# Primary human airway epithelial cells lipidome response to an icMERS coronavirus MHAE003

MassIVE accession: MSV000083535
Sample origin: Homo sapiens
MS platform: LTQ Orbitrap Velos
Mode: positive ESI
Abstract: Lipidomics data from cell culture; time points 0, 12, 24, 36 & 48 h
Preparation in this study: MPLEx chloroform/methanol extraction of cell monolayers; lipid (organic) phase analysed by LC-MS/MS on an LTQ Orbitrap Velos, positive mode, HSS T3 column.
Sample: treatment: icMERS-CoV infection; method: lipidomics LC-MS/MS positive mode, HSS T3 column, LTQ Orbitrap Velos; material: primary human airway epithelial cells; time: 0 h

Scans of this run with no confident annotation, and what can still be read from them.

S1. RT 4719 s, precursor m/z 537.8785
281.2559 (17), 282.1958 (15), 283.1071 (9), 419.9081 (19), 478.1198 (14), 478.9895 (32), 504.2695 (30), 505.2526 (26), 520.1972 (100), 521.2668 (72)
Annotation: Likely inorganic or metal-containing ion. A better scan would help confirm this.

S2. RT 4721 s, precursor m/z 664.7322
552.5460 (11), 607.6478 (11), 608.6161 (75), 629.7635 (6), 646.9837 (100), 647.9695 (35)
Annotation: Likely inorganic or metal-containing ion.

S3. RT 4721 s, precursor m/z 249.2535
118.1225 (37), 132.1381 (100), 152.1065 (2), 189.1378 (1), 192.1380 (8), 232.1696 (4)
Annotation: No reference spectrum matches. Formula: undetermined. By mass alone: 132.1381 C7H18NO+, 118.1225 C6H16NO+.

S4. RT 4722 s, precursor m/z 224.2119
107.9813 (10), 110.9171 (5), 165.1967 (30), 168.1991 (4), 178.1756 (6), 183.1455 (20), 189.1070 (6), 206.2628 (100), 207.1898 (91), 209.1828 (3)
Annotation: Ion formula C13H26N3+; adduct and structure open. A better scan would help confirm this. Much of the strong signal is not assigned to this ion.

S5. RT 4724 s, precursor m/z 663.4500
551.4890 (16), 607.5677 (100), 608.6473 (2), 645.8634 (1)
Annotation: Ion formula C42H64O4P+; adduct and structure open. A better scan would help confirm this. Much of the strong signal is not assigned to this ion.

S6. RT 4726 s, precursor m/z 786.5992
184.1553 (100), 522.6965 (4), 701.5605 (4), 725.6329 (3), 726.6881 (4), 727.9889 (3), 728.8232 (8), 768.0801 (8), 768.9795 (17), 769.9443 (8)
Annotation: Ion formula probably C44H85NO8P+. Much of the strong signal is not assigned to this ion.

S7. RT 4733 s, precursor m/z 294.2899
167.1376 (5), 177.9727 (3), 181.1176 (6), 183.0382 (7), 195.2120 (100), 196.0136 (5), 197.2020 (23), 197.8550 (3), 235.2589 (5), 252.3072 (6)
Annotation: Ion formula C18H36N3+; adduct and structure open. A better scan would help confirm this.

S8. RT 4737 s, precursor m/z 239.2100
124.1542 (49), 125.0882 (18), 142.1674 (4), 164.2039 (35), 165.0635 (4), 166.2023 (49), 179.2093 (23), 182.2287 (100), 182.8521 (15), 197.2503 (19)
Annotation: Ion formula C14H27N2O+; adduct and structure open. A better scan would help confirm this. Much of the strong signal is not assigned to this ion.
